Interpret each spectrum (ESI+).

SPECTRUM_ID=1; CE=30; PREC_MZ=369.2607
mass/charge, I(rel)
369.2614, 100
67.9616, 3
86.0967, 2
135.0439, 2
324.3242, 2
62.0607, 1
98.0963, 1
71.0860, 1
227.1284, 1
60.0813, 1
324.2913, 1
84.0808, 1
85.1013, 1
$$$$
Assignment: Low-mass fragments fit 98.0963 C6H12N+, 86.0967 C5H12N+, 85.1013 C6H13+, 84.0808 C5H10N+, 71.0860 C5H11+, 62.0607 C2H8NO+, 60.0813 C3H10N+. It comes off at 14.0 min.

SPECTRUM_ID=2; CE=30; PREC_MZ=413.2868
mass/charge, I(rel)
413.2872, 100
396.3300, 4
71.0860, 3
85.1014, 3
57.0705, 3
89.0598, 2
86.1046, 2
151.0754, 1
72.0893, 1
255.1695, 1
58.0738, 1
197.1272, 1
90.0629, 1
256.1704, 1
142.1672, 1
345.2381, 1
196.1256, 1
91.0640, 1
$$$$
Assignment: Best ion formula, uncertain: C21H42NaO6+. Another ion of the same compound would help confirm this. It comes off at 14.0 min.

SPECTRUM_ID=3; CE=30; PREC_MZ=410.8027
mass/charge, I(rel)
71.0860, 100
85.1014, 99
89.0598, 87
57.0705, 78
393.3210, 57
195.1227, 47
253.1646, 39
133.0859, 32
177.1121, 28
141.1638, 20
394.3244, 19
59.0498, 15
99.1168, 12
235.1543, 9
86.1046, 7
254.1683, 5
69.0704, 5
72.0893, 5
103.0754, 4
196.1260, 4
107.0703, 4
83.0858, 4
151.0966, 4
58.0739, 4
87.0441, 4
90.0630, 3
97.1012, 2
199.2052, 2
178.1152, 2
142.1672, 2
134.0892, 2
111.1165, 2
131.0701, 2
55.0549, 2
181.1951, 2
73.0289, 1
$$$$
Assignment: Low-mass fragments fit 141.1638 C10H21+, 133.0859 C6H13O3+, 99.1168 C7H15+, 89.0598 C4H9O2+, 85.1014 C6H13+, 71.0860 C5H11+, 69.0704 C5H9+, 59.0498 C3H7O+, 57.0705 C4H9+. The spectrum may be mixed. It comes off at 14.0 min.

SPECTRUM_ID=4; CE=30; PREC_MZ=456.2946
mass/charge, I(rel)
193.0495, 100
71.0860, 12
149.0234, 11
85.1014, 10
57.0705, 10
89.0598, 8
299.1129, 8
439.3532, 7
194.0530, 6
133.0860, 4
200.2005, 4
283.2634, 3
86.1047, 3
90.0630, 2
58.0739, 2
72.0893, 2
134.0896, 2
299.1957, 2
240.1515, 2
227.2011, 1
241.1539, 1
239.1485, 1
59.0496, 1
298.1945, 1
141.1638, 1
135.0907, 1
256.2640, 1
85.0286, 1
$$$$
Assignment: Low-mass fragments fit 89.0598 C4H9O2+, 85.1014 C6H13+, 71.0860 C5H11+, 57.0705 C4H9+. It comes off at 14.0 min.

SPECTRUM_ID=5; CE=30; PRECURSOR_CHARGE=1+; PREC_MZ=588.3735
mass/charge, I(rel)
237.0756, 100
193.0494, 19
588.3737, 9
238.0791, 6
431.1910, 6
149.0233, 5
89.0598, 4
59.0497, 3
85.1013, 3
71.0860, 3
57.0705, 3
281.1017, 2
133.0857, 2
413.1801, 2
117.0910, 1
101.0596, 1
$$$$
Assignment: No confident match or formula. It comes off at 14.1 min.

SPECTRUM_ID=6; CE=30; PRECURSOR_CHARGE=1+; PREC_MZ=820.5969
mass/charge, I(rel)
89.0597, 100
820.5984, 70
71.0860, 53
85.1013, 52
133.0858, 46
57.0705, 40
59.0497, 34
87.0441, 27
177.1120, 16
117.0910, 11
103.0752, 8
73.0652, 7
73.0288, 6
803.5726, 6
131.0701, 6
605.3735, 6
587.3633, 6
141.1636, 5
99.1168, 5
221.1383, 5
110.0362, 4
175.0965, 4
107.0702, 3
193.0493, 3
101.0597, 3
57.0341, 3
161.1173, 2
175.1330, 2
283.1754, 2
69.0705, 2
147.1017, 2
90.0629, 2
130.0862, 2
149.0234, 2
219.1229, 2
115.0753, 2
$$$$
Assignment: C40H86NO15+; most likely C40H82O15 as [M+NH4]+. No structure assigned. It comes off at 14.0 min.
Peak formulas, by exact mass: 820.5984 = C40H86NO15+ precursor | 803.5726 = C40H83O15+ (NH3 lost) | 605.3735 = C27H57O14+ | 221.1383 = C10H21O5+ | 177.1120 = C8H17O4+ | 141.1636 = C10H21+ | 133.0858 = C6H13O3+ | 131.0701 = C6H11O3+ | 117.0910 = C6H13O2+ | 103.0752 = C5H11O2+ | 99.1168 = C7H15+ | 89.0597 = C4H9O2+ | 87.0441 = C4H7O2+ | 85.1013 = C6H13+ | 73.0652 = C4H9O+ | 73.0288 = C3H5O2+ | 71.0860 = C5H11+ | 59.0497 = C3H7O+ | 57.0705 = C4H9+
Candidates for C40H82O15 [M+NH4]+, with the chance of each: CCCCCCCCCCCCOCCOCCOCCOCCOCCOCCOCCOCCOCCOCCOCCOCCOCCOCCO: 0.30 | other: 0.70

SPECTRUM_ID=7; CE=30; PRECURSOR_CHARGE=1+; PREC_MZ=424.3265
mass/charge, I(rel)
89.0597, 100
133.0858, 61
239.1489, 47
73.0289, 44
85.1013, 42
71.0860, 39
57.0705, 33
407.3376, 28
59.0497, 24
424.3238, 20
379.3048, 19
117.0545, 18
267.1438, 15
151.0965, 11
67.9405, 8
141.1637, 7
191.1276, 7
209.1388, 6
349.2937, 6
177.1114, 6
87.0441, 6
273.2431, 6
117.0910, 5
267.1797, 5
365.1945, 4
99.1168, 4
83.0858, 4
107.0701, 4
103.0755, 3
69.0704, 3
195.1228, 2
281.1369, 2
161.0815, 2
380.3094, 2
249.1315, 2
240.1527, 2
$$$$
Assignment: C21H46NO7+; most likely C21H42O7 as [M+NH4]+. No structure assigned. Likely class: Carboxylic acids and derivatives. It comes off at 14.1 min.
Peak formulas, by exact mass: 424.3238 = C21H46NO7+ precursor | 379.3048 = C20H43O6+ (CH3NO lost) | 349.2937 = C19H41O5+ (C2H5NO2 lost) | 273.2431 = C16H33O3+ (C5H13NO4 lost) | 267.1797 = C12H27O6+ (C9H19NO lost) | 267.1438 = C11H23O7+ (C10H23N lost) | 239.1489 = C10H23O6+ (C11H23NO lost) | 209.1388 = C9H21O5+ | 191.1276 = C9H19O4+ | 177.1114 = C8H17O4+ | 151.0965 = C6H15O4+ | 141.1637 = C10H21+ | 133.0858 = C6H13O3+ | 117.0910 = C6H13O2+ | 117.0545 = C5H9O3+ | 99.1168 = C7H15+ | 89.0597 = C4H9O2+ | 87.0441 = C4H7O2+ | 85.1013 = C6H13+ | 73.0289 = C3H5O2+ | 71.0860 = C5H11+ | 59.0497 = C3H7O+ | 57.0705 = C4H9+
Candidates for C21H42O7 [M+NH4]+, with the chance of each: CCCCCCCCCCOCCOCCOCCOCCOCCOC=O (in silico): 0.17 | other: 0.83

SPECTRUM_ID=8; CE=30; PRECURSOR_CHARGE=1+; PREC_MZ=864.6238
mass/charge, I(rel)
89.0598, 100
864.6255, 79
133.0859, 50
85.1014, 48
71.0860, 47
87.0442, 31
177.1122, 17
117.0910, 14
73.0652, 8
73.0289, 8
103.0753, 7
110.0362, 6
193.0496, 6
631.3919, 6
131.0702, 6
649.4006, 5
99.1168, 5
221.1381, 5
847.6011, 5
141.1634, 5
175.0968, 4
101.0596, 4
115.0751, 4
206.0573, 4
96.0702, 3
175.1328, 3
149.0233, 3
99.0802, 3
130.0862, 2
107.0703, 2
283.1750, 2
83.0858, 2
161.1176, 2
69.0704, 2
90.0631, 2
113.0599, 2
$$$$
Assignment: C42H90NO16+; most likely C42H86O16 as [M+NH4]+. No structure assigned. Likely class: Organooxygen compounds. It comes off at 14.0 min.
Peak formulas, by exact mass: 864.6255 = C42H90NO16+ precursor | 847.6011 = C42H87O16+ (NH3 lost) | 649.4006 = C29H61O15+ | 221.1381 = C10H21O5+ | 193.0496 = C10H9O4+ | 177.1122 = C8H17O4+ | 175.0968 = C8H15O4+ | 141.1634 = C10H21+ | 133.0859 = C6H13O3+ | 131.0702 = C6H11O3+ | 117.0910 = C6H13O2+ | 103.0753 = C5H11O2+ | 99.1168 = C7H15+ | 89.0598 = C4H9O2+ | 87.0442 = C4H7O2+ | 85.1014 = C6H13+ | 73.0652 = C4H9O+ | 73.0289 = C3H5O2+ | 71.0860 = C5H11+
Candidates for C42H86O16 [M+NH4]+, with the chance of each: CCCCCCCCCCCCOCCOCCOCCOCCOCCOCCOCCOCCOCCOCCOCCOCCOCCOCCOCCO: 0.30 | other: 0.70

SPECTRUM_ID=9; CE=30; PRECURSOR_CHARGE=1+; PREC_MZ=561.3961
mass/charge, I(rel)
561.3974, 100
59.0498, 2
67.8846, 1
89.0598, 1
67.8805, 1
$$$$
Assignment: C28H58NaO9+; most likely C28H58O9 as [M+Na]+. No structure assigned. Likely class: Organooxygen compounds. Another ion of the same compound would help confirm this. It comes off at 14.1 min.
Peak formulas, by exact mass: 561.3974 = C28H58NaO9+ precursor | 89.0598 = C4H9O2+ | 59.0498 = C3H7O+

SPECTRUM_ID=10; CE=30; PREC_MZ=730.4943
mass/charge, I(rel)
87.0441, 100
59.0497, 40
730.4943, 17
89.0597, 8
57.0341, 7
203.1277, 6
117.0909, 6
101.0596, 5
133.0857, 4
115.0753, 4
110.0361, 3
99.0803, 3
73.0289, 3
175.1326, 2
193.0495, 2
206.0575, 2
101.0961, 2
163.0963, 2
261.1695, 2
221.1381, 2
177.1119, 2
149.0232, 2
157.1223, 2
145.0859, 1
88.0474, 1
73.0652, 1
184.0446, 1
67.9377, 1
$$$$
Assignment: Best ion formula, uncertain: C35H72NO14+. It comes off at 14.1 min.
Peak formulas, by exact mass: 730.4943 = C35H72NO14+ precursor | 203.1277 = C10H19O4+ | 133.0857 = C6H13O3+ | 117.0909 = C6H13O2+ | 101.0596 = C5H9O2+ | 89.0597 = C4H9O2+ | 87.0441 = C4H7O2+ | 59.0497 = C3H7O+ | 57.0341 = C3H5O+

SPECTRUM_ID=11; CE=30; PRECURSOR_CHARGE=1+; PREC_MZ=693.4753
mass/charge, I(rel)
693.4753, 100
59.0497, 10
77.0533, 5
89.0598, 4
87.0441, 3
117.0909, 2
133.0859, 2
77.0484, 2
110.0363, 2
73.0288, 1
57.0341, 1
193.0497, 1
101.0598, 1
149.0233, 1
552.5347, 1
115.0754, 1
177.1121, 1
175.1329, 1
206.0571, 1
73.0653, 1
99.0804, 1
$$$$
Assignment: C34H70NaO12+; most likely C34H70O12 as [M+Na]+. No structure assigned. Another ion of the same compound would help confirm this. It comes off at 14.1 min.
Peak formulas, by exact mass: 693.4753 = C34H70NaO12+ precursor | 193.0497 = C10H9O4+ | 177.1121 = C8H17O4+ | 175.1329 = C9H19O3+ | 149.0233 = C8H5O3+ | 133.0859 = C6H13O3+ | 117.0909 = C6H13O2+ | 115.0754 = C6H11O2+ | 110.0363 = C6H6O2+• | 101.0598 = C5H9O2+ | 99.0804 = C6H11O+ | 89.0598 = C4H9O2+ | 87.0441 = C4H7O2+ | 73.0653 = C4H9O+ | 73.0288 = C3H5O2+ | 59.0497 = C3H7O+ | 57.0341 = C3H5O+

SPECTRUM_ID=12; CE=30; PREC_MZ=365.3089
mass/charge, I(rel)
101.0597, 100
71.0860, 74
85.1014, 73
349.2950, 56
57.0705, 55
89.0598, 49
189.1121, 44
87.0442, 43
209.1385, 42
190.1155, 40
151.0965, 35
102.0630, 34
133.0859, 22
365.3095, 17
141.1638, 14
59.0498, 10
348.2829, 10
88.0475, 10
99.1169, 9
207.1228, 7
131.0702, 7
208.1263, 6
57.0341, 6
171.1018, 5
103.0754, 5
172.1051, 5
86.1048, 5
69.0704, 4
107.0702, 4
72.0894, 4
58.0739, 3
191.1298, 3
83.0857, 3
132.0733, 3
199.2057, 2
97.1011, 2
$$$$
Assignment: C19H42NO5+; most likely C19H38O5 as [M+NH4]+. No structure assigned. The selected precursor is its M+1 isotope peak. It comes off at 14.0 min.

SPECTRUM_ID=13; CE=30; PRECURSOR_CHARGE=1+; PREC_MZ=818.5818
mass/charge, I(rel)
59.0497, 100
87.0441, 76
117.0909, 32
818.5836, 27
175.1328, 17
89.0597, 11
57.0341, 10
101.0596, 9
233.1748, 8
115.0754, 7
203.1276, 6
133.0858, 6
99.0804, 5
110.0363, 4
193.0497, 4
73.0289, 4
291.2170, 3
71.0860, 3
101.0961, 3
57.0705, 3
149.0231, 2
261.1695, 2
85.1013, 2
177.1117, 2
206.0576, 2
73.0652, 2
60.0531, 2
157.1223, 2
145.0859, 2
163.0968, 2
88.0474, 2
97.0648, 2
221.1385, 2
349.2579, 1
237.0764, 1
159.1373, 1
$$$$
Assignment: Best ion formula, uncertain: C40H84NO15+. The call may need more than this one scan. It comes off at 14.1 min.
Peak formulas, by exact mass: 818.5836 = C40H84NO15+ precursor | 233.1748 = C12H25O4+ | 203.1276 = C10H19O4+ | 175.1328 = C9H19O3+ | 133.0858 = C6H13O3+ | 117.0909 = C6H13O2+ | 115.0754 = C6H11O2+ | 101.0596 = C5H9O2+ | 99.0804 = C6H11O+ | 89.0597 = C4H9O2+ | 87.0441 = C4H7O2+ | 59.0497 = C3H7O+ | 57.0341 = C3H5O+
Candidates for C40H80O15 [M+NH4]+, with the chance of each: CCCCCCCCCCCCCC(=O)OCCOCCOCCOCCOCCOCCOCCOCCOCCOCCOCCOCCOCCO: 0.48 | other: 0.52

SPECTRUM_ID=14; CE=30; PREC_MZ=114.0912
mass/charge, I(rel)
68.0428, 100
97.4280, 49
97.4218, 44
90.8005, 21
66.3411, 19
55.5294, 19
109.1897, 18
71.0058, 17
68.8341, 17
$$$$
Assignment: Best ion formula, uncertain: C6H12NO+. A better scan would help confirm this. Some main peaks are unassigned, so the spectrum may be mixed. It comes off at 14.1 min.

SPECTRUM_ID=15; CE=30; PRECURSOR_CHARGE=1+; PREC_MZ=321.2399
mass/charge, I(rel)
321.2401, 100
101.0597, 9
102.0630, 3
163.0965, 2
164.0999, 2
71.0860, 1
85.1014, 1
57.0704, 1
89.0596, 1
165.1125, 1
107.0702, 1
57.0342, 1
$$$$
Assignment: C18H34NaO3+; most likely C18H34O3 as [M+Na]+. No structure assigned. Likely class: Fatty Acyls. Another ion of the same compound would help confirm this. It comes off at 14.1 min.
Peak formulas, by exact mass: 321.2401 = C18H34NaO3+ precursor | 107.0702 = C4H11O3+ | 101.0597 = C5H9O2+ | 85.1014 = C6H13+ | 71.0860 = C5H11+ | 57.0704 = C4H9+ | 57.0342 = C3H5O+

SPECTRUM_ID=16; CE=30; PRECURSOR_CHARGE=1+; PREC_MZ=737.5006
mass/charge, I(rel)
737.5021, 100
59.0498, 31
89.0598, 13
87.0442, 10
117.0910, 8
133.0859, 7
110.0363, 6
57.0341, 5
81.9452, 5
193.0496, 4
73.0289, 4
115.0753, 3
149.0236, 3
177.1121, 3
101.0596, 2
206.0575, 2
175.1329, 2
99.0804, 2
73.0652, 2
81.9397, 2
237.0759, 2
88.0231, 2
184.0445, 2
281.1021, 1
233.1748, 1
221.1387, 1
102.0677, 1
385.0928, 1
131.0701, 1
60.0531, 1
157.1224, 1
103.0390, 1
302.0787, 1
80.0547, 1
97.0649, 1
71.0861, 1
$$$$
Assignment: Best ion formula, uncertain: C36H74NaO13+. Another ion of the same compound would help confirm this. It comes off at 14.1 min.
Peak formulas, by exact mass: 737.5021 = C36H74NaO13+ precursor | 237.0759 = C12H13O5+ | 193.0496 = C10H9O4+ | 177.1121 = C8H17O4+ | 175.1329 = C9H19O3+ | 149.0236 = C8H5O3+ | 133.0859 = C6H13O3+ | 117.0910 = C6H13O2+ | 115.0753 = C6H11O2+ | 110.0363 = C6H6O2+• | 101.0596 = C5H9O2+ | 99.0804 = C6H11O+ | 89.0598 = C4H9O2+ | 87.0442 = C4H7O2+ | 73.0652 = C4H9O+ | 73.0289 = C3H5O2+ | 59.0498 = C3H7O+ | 57.0341 = C3H5O+

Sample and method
Mass spectrometer: Thermo Scientific Q Exactive Plus
Repository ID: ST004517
